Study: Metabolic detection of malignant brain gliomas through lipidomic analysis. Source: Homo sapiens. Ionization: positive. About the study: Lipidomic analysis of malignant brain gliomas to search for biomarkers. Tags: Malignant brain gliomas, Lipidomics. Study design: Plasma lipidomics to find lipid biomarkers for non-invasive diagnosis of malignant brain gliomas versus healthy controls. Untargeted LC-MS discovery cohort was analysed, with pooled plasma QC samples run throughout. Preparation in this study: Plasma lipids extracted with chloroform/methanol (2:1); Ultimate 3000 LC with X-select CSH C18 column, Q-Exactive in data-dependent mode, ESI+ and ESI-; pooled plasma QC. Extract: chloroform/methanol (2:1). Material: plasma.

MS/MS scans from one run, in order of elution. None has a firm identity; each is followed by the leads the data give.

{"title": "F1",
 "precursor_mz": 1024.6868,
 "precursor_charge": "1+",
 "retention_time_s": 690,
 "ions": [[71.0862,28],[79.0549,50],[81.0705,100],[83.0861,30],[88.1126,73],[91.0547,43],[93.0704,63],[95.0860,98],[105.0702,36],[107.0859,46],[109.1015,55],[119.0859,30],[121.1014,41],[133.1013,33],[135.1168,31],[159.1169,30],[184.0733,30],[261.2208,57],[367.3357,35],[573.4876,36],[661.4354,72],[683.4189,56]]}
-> By mass alone: 159.1169 C12H15+, 135.1168 C10H15+, 133.1013 C10H13+, 121.1014 C9H13+, 119.0859 C9H11+, 109.1015 C8H13+, 107.0859 C8H11+, 105.0702 C8H9+, 95.0860 C7H11+, 93.0704 C7H9+, 91.0547 C7H7+, 88.1126 C5H14N+, 83.0861 C6H11+, 81.0705 C6H9+, 79.0549 C6H7+, 71.0862 C5H11+. Possible markers: 91.0547 (benzyl or tropylium).

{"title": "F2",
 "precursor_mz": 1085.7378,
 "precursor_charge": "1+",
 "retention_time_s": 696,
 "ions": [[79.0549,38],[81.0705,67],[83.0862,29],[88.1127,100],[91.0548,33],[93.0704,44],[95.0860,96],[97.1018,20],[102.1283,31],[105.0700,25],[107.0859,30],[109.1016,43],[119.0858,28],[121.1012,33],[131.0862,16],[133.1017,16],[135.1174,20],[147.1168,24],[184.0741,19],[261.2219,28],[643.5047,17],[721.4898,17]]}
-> By mass alone: 147.1168 C11H15+, 135.1174 C10H15+, 133.1017 C10H13+, 131.0862 C10H11+, 121.1012 C9H13+, 119.0858 C9H11+, 109.1016 C8H13+, 107.0859 C8H11+, 105.0700 C8H9+, 102.1283 C6H16N+, 97.1018 C7H13+, 95.0860 C7H11+, 93.0704 C7H9+, 91.0548 C7H7+, 88.1127 C5H14N+, 83.0862 C6H11+, 81.0705 C6H9+, 79.0549 C6H7+. Possible markers: 91.0548 (benzyl or tropylium).

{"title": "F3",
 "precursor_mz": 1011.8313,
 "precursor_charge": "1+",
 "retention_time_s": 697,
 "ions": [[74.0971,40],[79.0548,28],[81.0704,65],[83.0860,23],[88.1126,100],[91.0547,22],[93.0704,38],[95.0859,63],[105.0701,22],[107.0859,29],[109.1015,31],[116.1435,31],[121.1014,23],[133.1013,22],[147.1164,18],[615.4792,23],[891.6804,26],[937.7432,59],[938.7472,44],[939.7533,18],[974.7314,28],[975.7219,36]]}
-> By mass alone: 133.1013 C10H13+, 121.1014 C9H13+, 116.1435 C7H18N+, 109.1015 C8H13+, 107.0859 C8H11+, 105.0701 C8H9+, 95.0859 C7H11+, 93.0704 C7H9+, 91.0547 C7H7+, 88.1126 C5H14N+, 83.0860 C6H11+, 81.0704 C6H9+, 79.0548 C6H7+, 74.0971 C4H12N+. Possible markers: 91.0547 (benzyl or tropylium).

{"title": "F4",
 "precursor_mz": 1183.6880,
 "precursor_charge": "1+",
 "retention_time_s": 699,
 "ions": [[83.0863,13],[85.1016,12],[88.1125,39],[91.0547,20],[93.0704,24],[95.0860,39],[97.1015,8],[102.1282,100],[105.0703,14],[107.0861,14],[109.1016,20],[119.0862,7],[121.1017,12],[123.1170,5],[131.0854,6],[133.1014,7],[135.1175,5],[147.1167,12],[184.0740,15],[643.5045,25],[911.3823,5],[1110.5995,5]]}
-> By mass alone: 147.1167 C11H15+, 135.1175 C10H15+, 133.1014 C10H13+, 131.0854 C10H11+, 123.1170 C9H15+, 121.1017 C9H13+, 119.0862 C9H11+, 109.1016 C8H13+, 107.0861 C8H11+, 105.0703 C8H9+, 102.1282 C6H16N+, 97.1015 C7H13+, 95.0860 C7H11+, 93.0704 C7H9+, 91.0547 C7H7+, 88.1125 C5H14N+, 85.1016 C6H13+, 83.0863 C6H11+. Possible markers: 91.0547 (benzyl or tropylium).

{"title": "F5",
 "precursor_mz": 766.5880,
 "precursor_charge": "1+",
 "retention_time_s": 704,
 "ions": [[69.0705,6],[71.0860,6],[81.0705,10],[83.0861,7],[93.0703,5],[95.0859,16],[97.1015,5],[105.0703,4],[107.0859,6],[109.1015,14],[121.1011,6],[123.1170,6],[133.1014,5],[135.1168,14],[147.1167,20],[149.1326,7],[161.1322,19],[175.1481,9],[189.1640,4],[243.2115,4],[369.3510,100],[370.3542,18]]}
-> By mass alone: 161.1322 C12H17+, 149.1326 C11H17+, 147.1167 C11H15+, 135.1168 C10H15+, 133.1014 C10H13+, 123.1170 C9H15+, 121.1011 C9H13+, 109.1015 C8H13+, 107.0859 C8H11+, 97.1015 C7H13+, 95.0859 C7H11+, 93.0703 C7H9+, 83.0861 C6H11+, 81.0705 C6H9+, 71.0860 C5H11+, 69.0705 C5H9+.

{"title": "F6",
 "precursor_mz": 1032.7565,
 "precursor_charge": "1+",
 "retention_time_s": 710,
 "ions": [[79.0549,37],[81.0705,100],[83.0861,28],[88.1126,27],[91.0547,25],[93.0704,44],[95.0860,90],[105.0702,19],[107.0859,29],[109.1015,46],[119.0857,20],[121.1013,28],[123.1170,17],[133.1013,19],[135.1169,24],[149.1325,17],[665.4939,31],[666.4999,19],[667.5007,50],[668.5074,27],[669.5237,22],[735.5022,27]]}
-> By mass alone: 149.1325 C11H17+, 135.1169 C10H15+, 133.1013 C10H13+, 123.1170 C9H15+, 121.1013 C9H13+, 119.0857 C9H11+, 109.1015 C8H13+, 107.0859 C8H11+, 105.0702 C8H9+, 95.0860 C7H11+, 93.0704 C7H9+, 91.0547 C7H7+, 88.1126 C5H14N+, 83.0861 C6H11+, 81.0705 C6H9+, 79.0549 C6H7+. Possible markers: 91.0547 (benzyl or tropylium).

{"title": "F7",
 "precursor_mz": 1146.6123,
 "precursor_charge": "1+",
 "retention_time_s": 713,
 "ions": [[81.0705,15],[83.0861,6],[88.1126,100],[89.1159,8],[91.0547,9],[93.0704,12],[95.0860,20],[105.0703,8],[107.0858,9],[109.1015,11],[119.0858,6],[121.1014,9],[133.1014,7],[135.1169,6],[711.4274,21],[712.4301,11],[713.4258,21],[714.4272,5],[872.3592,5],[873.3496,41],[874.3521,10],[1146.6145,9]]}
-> By mass alone: 135.1169 C10H15+, 133.1014 C10H13+, 121.1014 C9H13+, 119.0858 C9H11+, 109.1015 C8H13+, 107.0858 C8H11+, 105.0703 C8H9+, 95.0860 C7H11+, 93.0704 C7H9+, 91.0547 C7H7+, 88.1126 C5H14N+, 83.0861 C6H11+, 81.0705 C6H9+.

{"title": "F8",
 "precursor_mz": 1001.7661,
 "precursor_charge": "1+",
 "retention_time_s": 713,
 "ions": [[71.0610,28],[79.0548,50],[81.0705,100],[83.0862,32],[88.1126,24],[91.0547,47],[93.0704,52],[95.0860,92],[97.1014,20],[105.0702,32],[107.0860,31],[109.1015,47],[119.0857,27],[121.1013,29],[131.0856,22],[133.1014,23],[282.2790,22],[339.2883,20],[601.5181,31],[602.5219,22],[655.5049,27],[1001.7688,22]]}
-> By mass alone: 133.1014 C10H13+, 131.0856 C10H11+, 121.1013 C9H13+, 119.0857 C9H11+, 109.1015 C8H13+, 107.0860 C8H11+, 105.0702 C8H9+, 97.1014 C7H13+, 95.0860 C7H11+, 93.0704 C7H9+, 91.0547 C7H7+, 88.1126 C5H14N+, 83.0862 C6H11+, 81.0705 C6H9+, 79.0548 C6H7+, 71.0610 C3H7N2+. Possible markers: 91.0547 (benzyl or tropylium).

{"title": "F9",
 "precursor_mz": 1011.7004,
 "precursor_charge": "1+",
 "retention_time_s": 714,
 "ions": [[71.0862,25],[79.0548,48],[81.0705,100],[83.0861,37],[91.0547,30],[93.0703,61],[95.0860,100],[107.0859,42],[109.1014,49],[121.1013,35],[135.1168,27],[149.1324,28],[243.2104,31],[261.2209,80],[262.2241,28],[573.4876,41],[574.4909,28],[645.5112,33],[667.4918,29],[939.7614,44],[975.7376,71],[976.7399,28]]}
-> By mass alone: 149.1324 C11H17+, 135.1168 C10H15+, 121.1013 C9H13+, 109.1014 C8H13+, 107.0859 C8H11+, 95.0860 C7H11+, 93.0703 C7H9+, 91.0547 C7H7+, 83.0861 C6H11+, 81.0705 C6H9+, 79.0548 C6H7+, 71.0862 C5H11+. Possible markers: 91.0547 (benzyl or tropylium).

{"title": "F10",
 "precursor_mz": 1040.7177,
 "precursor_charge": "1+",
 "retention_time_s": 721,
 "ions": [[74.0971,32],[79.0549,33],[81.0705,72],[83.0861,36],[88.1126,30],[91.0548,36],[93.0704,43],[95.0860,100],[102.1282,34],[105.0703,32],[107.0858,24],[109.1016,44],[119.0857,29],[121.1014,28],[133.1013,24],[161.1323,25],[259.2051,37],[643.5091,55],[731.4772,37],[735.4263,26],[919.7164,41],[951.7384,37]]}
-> By mass alone: 161.1323 C12H17+, 133.1013 C10H13+, 121.1014 C9H13+, 119.0857 C9H11+, 109.1016 C8H13+, 107.0858 C8H11+, 105.0703 C8H9+, 102.1282 C6H16N+, 95.0860 C7H11+, 93.0704 C7H9+, 91.0548 C7H7+, 88.1126 C5H14N+, 83.0861 C6H11+, 81.0705 C6H9+, 79.0549 C6H7+, 74.0971 C4H12N+. Possible markers: 91.0548 (benzyl or tropylium).

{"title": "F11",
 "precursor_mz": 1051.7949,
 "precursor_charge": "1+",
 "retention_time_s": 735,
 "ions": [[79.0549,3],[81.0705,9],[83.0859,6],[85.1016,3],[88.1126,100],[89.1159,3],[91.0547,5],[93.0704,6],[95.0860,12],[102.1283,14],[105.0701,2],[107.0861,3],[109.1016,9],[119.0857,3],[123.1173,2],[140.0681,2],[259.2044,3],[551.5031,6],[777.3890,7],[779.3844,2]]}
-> By mass alone: 109.1016 C8H13+, 102.1283 C6H16N+, 95.0860 C7H11+, 93.0704 C7H9+, 91.0547 C7H7+, 88.1126 C5H14N+, 83.0859 C6H11+, 81.0705 C6H9+.

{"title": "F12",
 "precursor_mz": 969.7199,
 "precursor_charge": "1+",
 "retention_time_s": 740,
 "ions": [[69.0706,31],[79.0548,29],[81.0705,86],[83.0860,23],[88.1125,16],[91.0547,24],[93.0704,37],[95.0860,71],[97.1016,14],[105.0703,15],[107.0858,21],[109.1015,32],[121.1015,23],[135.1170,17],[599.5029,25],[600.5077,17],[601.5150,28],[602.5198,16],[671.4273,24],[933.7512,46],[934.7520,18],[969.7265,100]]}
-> Mass differences fit HCl to 933.7512. By mass alone: 135.1170 C10H15+, 121.1015 C9H13+, 109.1015 C8H13+, 107.0858 C8H11+, 105.0703 C8H9+, 97.1016 C7H13+, 95.0860 C7H11+, 93.0704 C7H9+, 91.0547 C7H7+, 88.1125 C5H14N+, 83.0860 C6H11+, 81.0705 C6H9+, 79.0548 C6H7+, 69.0706 C5H9+. Possible markers: 91.0547 (benzyl or tropylium).

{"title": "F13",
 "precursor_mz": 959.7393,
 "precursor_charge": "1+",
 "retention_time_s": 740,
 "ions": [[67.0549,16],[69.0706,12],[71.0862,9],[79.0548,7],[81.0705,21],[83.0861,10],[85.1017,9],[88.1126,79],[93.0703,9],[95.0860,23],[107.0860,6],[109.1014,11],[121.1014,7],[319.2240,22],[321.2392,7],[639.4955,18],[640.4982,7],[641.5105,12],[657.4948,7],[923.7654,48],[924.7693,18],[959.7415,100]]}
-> Mass differences fit HCl to 923.7654. By mass alone: 121.1014 C9H13+, 109.1014 C8H13+, 107.0860 C8H11+, 95.0860 C7H11+, 93.0703 C7H9+, 88.1126 C5H14N+, 85.1017 C6H13+, 83.0861 C6H11+, 81.0705 C6H9+, 79.0548 C6H7+, 71.0862 C5H11+, 69.0706 C5H9+, 67.0549 C5H7+.

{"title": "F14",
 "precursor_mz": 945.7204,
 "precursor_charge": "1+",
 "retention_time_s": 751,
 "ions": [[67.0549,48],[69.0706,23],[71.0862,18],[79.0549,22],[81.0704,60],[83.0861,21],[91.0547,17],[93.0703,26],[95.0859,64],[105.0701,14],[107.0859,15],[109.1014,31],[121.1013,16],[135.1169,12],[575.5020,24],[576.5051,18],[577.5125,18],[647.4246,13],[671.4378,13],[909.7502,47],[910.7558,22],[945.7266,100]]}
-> Mass differences fit HCl to 909.7502. By mass alone: 135.1169 C10H15+, 121.1013 C9H13+, 109.1014 C8H13+, 107.0859 C8H11+, 105.0701 C8H9+, 95.0859 C7H11+, 93.0703 C7H9+, 91.0547 C7H7+, 83.0861 C6H11+, 81.0704 C6H9+, 79.0549 C6H7+, 71.0862 C5H11+, 69.0706 C5H9+, 67.0549 C5H7+. Possible markers: 91.0547 (benzyl or tropylium).

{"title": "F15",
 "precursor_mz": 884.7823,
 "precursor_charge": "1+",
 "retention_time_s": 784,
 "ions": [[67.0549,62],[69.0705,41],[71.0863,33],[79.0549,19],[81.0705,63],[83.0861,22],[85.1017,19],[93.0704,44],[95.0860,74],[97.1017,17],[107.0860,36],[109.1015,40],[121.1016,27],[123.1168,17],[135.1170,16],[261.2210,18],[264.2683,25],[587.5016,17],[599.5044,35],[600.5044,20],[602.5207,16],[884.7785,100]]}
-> By mass alone: 135.1170 C10H15+, 123.1168 C9H15+, 121.1016 C9H13+, 109.1015 C8H13+, 107.0860 C8H11+, 97.1017 C7H13+, 95.0860 C7H11+, 93.0704 C7H9+, 85.1017 C6H13+, 83.0861 C6H11+, 81.0705 C6H9+, 79.0549 C6H7+, 71.0863 C5H11+, 69.0705 C5H9+, 67.0549 C5H7+.

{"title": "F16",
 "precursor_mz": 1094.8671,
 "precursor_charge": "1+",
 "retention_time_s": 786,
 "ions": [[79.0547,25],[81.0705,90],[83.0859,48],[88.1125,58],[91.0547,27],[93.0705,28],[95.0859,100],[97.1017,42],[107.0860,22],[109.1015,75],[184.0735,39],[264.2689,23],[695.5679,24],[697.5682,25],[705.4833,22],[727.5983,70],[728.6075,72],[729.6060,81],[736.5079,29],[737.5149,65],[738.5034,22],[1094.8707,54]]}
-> By mass alone: 109.1015 C8H13+, 107.0860 C8H11+, 97.1017 C7H13+, 95.0859 C7H11+, 93.0705 C7H9+, 91.0547 C7H7+, 88.1125 C5H14N+, 83.0859 C6H11+, 81.0705 C6H9+, 79.0547 C6H7+. Possible markers: 91.0547 (benzyl or tropylium).

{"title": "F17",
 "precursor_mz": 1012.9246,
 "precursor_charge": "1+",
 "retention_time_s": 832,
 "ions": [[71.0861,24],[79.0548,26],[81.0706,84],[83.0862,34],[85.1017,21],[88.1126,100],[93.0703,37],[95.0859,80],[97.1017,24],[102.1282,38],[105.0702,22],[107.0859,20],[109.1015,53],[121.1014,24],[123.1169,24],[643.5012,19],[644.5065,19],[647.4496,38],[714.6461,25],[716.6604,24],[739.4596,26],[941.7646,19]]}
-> By mass alone: 123.1169 C9H15+, 121.1014 C9H13+, 109.1015 C8H13+, 107.0859 C8H11+, 105.0702 C8H9+, 102.1282 C6H16N+, 97.1017 C7H13+, 95.0859 C7H11+, 93.0703 C7H9+, 88.1126 C5H14N+, 85.1017 C6H13+, 83.0862 C6H11+, 81.0706 C6H9+, 79.0548 C6H7+, 71.0861 C5H11+.

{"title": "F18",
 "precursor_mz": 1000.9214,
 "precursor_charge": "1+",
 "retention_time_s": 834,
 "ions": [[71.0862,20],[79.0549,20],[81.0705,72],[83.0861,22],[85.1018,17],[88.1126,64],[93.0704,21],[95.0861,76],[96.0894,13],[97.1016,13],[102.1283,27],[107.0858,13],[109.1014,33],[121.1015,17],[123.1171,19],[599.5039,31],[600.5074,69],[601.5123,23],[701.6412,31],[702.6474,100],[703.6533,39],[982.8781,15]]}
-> Tentative composition C64H120NO6+. Class: Glycerolipids. The selected precursor is its M+2 isotope peak. Estimated probability 0.87.

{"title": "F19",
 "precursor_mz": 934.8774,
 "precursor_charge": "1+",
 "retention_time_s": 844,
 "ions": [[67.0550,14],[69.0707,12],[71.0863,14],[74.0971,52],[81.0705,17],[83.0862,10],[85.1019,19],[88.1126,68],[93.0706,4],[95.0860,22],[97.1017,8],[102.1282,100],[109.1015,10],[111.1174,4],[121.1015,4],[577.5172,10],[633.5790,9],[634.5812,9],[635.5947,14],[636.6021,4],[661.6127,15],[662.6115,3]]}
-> Tentative composition C59H116NO6+. Estimated probability 0.61.
Annotated peaks: 67.0550 C5H7+; 69.0707 C5H9+; 71.0863 C5H11+; 81.0705 C6H9+; 83.0862 C6H11+; 85.1019 C6H13+; 95.0860 C7H11+; 97.1017 C7H13+; 109.1015 C8H13+; 121.1015 C9H13+; 634.5812 C40H76NO4+; 661.6127 C43H81O4+

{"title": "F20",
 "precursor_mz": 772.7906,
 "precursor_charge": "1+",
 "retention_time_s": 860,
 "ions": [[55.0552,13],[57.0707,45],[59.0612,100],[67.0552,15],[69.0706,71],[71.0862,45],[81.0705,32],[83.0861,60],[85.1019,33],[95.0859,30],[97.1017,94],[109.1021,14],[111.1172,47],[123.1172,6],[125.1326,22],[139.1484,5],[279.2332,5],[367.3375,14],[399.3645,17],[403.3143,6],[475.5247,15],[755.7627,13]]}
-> By mass alone: 125.1326 C9H17+, 123.1172 C9H15+, 111.1172 C8H15+, 109.1021 C8H13+, 97.1017 C7H13+, 95.0859 C7H11+, 85.1019 C6H13+, 83.0861 C6H11+, 81.0705 C6H9+, 71.0862 C5H11+, 69.0706 C5H9+, 67.0552 C5H7+, 59.0612 C2H7N2+, 57.0707 C4H9+, 55.0552 C4H7+.

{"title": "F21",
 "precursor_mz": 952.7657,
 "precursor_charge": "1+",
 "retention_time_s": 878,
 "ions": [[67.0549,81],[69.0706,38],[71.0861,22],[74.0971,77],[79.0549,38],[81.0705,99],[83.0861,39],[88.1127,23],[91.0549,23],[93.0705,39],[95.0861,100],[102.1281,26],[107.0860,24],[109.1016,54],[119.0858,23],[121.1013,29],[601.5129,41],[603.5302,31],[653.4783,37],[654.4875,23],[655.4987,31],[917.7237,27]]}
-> By mass alone: 121.1013 C9H13+, 119.0858 C9H11+, 109.1016 C8H13+, 107.0860 C8H11+, 102.1281 C6H16N+, 95.0861 C7H11+, 93.0705 C7H9+, 91.0549 C7H7+, 88.1127 C5H14N+, 83.0861 C6H11+, 81.0705 C6H9+, 79.0549 C6H7+, 74.0971 C4H12N+, 71.0861 C5H11+, 69.0706 C5H9+, 67.0549 C5H7+. Possible markers: 91.0549 (benzyl or tropylium).

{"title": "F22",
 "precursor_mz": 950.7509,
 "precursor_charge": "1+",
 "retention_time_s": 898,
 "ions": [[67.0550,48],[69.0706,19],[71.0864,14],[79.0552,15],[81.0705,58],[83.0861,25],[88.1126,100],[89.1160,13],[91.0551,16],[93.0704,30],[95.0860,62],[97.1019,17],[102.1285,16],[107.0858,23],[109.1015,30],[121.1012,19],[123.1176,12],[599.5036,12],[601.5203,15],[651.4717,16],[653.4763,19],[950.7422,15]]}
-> By mass alone: 123.1176 C9H15+, 121.1012 C9H13+, 109.1015 C8H13+, 107.0858 C8H11+, 102.1285 C6H16N+, 97.1019 C7H13+, 95.0860 C7H11+, 93.0704 C7H9+, 91.0551 C7H7+, 88.1126 C5H14N+, 83.0861 C6H11+, 81.0705 C6H9+, 79.0552 C6H7+, 71.0864 C5H11+, 69.0706 C5H9+, 67.0550 C5H7+. Possible markers: 91.0551 (benzyl or tropylium).
